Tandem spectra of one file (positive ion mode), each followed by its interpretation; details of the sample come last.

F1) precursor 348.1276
{"peaks": [[348.1248, 31], [331.1148, 10], [330.1225, 28], [313.0937, 18, "C15H13N4O4+ (loss of H2O + NH3)"], [244.1055, 25], [216.1107, 12], [211.0917, 11], [201.1243, 10], [176.0707, 12, "C10H10NO2+"], [171.0779, 7], [145.0687, 6], [136.0766, 8], [134.0638, 8], [133.0473, 12], [132.0447, 100, "C8H6NO+"], [129.1027, 8, "C6H13N2O+"], [110.0717, 12, "C5H8N3+"], [105.0592, 19]]}
Which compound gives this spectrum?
Tentative composition C15H18N5O5+. RT 182 s.
Possible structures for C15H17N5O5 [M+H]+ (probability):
- CCCC(=O)ON1C(=O)C(CO)(N2NC=CN=[N+]2[O-])c2ccccc21 (0.10)
- other (0.90)

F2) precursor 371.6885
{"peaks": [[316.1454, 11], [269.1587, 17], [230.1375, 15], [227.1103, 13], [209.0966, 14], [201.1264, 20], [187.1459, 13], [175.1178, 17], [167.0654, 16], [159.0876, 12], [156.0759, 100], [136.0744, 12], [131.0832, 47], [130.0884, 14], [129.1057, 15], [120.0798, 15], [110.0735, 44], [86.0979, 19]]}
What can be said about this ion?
Small ions: 156.0759 C6H10N3O2+. Formula: undetermined. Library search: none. RT 182 s.

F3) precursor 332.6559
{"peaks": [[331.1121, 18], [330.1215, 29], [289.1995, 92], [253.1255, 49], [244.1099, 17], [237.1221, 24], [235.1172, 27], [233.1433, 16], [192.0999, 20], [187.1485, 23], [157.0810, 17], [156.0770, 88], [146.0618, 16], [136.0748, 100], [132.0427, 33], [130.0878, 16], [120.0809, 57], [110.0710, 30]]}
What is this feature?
Small ions: 120.0809 C8H10N+, 110.0710 C5H8N3+. Formula: undetermined. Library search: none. RT 184 s.

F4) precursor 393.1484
{"peaks": [[300.1065, 33, "C11H16N4O6+•"], [272.1125, 7, "C12H18NO6+"], [268.0816, 7], [246.0979, 13], [241.0892, 11], [240.0870, 63], [230.1016, 14, "C10H16NO5+"], [225.0635, 4], [218.1014, 6, "C9H16NO5+"], [217.0909, 16], [216.0873, 100], [204.0882, 8, "C9H10N5O+"], [120.0797, 5]]}
Annotation?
Tentatively COC(=O)NC(C(=O)OC)C(O)Cc1c(C)nc2n(C)c3nc[nH]c3c(=O)n12 (C16H20N6O6, [M+H]+). Likely class: Carboxylic acids and derivatives. RT 185 s.
Possible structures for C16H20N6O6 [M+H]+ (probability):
- COC(=O)NC(C(=O)OC)C(O)Cc1c(C)nc2n(C)c3nc[nH]c3c(=O)n12 (0.63)
- COC(=O)NC(CC(O)c1c(C)nc2n(C)c3nc[nH]c3c(=O)n12)C(=O)OC (in silico) (0.03)
- other (0.34)

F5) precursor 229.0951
{"peaks": [[184.0935, 22], [183.0906, 100, "C12H11N2+ (loss of CH2O2)"], [182.0815, 5], [169.0778, 5], [168.0711, 12], [167.0719, 10], [158.0961, 11, "C11H12N+ (loss of C2HNO2)"], [156.0809, 6, "C11H10N+ (loss of C2H3NO2)"], [143.0731, 21, "C10H9N+•"], [142.0660, 14], [130.0657, 10, "C9H8N+ (loss of C4H5NO2)"], [118.0665, 5], [116.0566, 6], [115.0555, 28]]}
Best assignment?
C13H13N2O2+; most likely C13H12N2O2 as [M+H]+. No structure assigned. This scan alone may not settle the call. RT 186 s.
Possible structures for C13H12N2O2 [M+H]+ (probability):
- CC1=NC(C(=O)O)Cc2c1[nH]c1ccccc21 (0.32)
- CC1=NCC(C(=O)O)c2c1[nH]c1ccccc21 (0.04)
- other (0.64)

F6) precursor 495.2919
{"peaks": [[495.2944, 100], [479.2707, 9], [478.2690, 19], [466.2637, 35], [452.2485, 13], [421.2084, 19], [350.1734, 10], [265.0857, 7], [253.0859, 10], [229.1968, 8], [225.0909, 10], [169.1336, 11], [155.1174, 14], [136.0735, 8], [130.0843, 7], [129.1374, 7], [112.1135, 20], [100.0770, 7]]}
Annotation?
Composition C28H39N4O4+; not identified further. This scan alone may not settle the call. RT 187 s.

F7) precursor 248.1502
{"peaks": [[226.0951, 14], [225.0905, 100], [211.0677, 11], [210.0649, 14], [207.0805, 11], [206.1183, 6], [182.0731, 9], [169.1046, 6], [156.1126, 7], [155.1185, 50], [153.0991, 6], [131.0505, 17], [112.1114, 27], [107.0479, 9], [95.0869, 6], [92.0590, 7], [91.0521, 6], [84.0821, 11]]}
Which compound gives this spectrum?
Small ions: 156.1126 C7H14N3O+, 112.1114 C7H14N+. Formula: undetermined. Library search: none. RT 187 s.

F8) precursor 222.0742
{"peaks": [[146.0631, 7], [134.0572, 8], [133.0793, 7], [133.0506, 7], [132.0431, 10], [131.0677, 5], [131.0473, 5], [130.0654, 100, "C9H8N+ (loss of C2H4O4)"], [128.0457, 5], [120.0809, 28, "C8H10N+"], [120.0570, 5], [119.0773, 5], [117.0546, 5, "C5H9O3+"], [106.0685, 9], [103.0543, 11, "C8H7+"], [101.0736, 5], [95.0626, 6], [94.0420, 6]]}
Best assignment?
Tentative composition C11H12NO4+. RT 187 s.

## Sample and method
Sample origin: Mus musculus
MS platform: maXis 4G
Run details: extract: methanol-water (7:3); treatment: vehicle; material: feces
Project: Bile acids gavage experiment
